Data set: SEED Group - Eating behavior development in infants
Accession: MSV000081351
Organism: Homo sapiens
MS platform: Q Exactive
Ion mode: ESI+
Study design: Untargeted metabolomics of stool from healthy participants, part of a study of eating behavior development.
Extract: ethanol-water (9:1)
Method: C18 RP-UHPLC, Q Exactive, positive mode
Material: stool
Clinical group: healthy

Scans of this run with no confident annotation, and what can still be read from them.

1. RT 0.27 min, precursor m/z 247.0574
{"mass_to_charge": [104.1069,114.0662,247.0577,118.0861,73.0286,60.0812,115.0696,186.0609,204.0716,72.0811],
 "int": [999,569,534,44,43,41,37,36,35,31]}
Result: Tentative composition C6H16O8P+. This spectrum alone may not be enough to confirm it.

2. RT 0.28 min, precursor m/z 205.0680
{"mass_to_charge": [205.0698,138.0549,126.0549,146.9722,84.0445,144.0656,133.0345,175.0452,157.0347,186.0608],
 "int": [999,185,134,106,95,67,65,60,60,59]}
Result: Low-mass fragments fit 138.0549 C7H8NO2+, 126.0549 C6H8NO2+, 84.0445 C4H6NO+.

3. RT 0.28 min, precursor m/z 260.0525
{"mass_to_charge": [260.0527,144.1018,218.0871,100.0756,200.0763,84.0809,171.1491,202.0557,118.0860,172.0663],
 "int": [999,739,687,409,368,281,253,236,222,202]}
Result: Likely inorganic or metal-containing ion. This scan alone may not settle the call.
